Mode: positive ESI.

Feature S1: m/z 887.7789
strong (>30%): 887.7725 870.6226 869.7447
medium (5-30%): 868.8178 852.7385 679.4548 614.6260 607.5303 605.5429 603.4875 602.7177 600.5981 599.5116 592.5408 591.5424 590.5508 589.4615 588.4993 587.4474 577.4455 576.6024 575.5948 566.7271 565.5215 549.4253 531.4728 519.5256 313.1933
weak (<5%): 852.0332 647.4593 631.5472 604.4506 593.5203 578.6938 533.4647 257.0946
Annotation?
Tentative composition C55H103N2O6+. Another ion of the same compound would help confirm this. tR 27.2 min.

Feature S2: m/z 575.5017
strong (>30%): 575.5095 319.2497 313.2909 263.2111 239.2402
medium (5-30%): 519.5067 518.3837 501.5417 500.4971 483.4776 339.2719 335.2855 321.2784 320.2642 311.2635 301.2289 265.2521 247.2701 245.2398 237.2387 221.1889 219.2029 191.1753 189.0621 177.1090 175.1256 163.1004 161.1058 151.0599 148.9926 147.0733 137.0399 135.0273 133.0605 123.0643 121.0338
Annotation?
Ion formula C37H67O4+; adduct and structure open. A better scan would help confirm this. Much of the strong signal is not assigned to this ion. tR 27.2 min.

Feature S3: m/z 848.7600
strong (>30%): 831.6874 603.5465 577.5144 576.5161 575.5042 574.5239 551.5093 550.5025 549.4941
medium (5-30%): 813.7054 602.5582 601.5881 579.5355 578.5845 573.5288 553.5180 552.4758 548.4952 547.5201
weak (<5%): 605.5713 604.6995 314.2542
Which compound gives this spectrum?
Ion formula C53H100NO6+; adduct and structure open. What was isolated is the M+2 isotope of that ion. tR 27.3 min.

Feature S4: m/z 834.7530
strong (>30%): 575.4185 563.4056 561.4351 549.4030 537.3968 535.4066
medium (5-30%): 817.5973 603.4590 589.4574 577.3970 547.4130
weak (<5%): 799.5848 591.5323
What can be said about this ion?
Ion formula C52H100NO6+; adduct and structure open. A better scan would help confirm this. Much of the strong signal is not assigned to this ion. tR 27.4 min.

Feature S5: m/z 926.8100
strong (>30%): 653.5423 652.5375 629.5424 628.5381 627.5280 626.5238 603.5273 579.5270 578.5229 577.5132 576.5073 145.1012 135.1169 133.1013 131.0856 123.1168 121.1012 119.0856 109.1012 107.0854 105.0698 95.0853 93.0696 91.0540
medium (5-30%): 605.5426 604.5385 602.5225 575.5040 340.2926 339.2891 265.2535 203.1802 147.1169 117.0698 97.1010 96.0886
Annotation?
Ion formula C59H106NO6+; adduct and structure open. Class: Glycerolipids. What was isolated is the M+2 isotope of that ion. tR 27.5 min.

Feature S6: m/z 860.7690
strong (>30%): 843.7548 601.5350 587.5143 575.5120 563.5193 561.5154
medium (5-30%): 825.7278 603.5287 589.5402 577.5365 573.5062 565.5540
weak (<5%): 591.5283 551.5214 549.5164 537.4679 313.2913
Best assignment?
Ion formula C54H102NO6+; adduct and structure open. tR 27.5 min.

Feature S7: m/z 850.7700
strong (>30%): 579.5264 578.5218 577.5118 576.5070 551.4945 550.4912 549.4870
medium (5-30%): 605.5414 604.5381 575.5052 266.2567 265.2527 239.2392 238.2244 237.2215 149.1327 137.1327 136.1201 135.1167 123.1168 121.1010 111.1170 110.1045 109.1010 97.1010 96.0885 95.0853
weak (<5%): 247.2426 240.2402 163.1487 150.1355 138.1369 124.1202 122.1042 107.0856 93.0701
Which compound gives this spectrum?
Small ions: 149.1327 C11H17+, 137.1327 C10H17+, 135.1167 C10H15+, 123.1168 C9H15+, 121.1010 C9H13+, 111.1170 C8H15+, 109.1010 C8H13+, 97.1010 C7H13+, 95.0853 C7H11+. No formula scored well. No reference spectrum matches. tR 27.6 min.

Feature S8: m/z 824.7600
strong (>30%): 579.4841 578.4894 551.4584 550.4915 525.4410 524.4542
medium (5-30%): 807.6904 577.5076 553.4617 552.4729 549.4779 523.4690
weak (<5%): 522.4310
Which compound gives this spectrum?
Tentative composition C51H100NO6+. What was isolated is the M+2 isotope of that ion. tR 27.6 min.

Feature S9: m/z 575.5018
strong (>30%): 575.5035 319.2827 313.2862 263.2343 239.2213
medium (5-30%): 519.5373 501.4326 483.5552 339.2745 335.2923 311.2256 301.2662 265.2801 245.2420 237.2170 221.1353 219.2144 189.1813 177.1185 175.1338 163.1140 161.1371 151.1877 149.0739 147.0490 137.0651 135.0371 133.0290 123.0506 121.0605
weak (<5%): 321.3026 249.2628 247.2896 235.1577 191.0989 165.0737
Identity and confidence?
Tentative composition C37H67O4+. tR 27.7 min.

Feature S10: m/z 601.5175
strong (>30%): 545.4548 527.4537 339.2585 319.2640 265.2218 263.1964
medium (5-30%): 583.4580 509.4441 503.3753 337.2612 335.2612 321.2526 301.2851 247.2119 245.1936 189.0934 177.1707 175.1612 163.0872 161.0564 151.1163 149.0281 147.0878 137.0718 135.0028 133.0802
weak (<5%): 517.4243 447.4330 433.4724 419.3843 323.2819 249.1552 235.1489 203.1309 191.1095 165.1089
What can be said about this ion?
Tentative composition C39H69O4+. Much of the strong signal is not assigned to this ion. tR 27.7 min.

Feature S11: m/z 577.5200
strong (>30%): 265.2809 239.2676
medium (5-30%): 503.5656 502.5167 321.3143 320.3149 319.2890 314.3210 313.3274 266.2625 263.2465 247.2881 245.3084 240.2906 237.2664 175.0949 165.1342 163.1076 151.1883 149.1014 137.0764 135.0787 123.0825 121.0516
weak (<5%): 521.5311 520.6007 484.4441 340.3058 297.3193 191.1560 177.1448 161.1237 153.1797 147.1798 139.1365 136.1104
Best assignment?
Ion formula C37H69O4+; adduct and structure open. A better scan would help confirm this. Much of the strong signal is not assigned to this ion. tR 27.7 min.

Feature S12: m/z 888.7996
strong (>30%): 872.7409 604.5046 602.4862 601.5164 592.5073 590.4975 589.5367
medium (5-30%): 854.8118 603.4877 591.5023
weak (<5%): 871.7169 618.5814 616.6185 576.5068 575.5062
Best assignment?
Ion formula C56H106NO6+; adduct and structure open. tR 27.8 min.

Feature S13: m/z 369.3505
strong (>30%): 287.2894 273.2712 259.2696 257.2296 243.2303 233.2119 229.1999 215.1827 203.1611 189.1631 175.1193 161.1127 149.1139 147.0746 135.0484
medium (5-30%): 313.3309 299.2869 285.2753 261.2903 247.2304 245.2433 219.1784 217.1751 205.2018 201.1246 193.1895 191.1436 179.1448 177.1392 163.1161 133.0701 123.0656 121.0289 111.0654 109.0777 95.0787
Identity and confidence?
Tentative composition C27H45+. A better scan would help confirm this. Much of the strong signal is not assigned to this ion. tR 27.8 min.

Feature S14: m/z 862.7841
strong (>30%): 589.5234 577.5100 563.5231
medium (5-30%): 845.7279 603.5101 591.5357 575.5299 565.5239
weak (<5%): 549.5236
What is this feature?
Ion formula C54H104NO6+; adduct and structure open. A better scan would help confirm this. tR 27.9 min.

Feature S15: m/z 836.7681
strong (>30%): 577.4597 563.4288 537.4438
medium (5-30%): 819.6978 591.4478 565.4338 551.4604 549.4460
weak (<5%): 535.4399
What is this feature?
Tentative composition C52H102NO6+. A better scan would help confirm this. Much of the strong signal is not assigned to this ion. tR 27.9 min.

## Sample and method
Acquired on: LTQ Velos ETD
Study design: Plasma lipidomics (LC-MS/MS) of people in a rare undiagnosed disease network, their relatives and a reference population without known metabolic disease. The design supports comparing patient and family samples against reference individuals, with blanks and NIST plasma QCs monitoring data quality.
Method: LC-MS/MS lipidomics positive mode
Run type: pooled QC
Dataset: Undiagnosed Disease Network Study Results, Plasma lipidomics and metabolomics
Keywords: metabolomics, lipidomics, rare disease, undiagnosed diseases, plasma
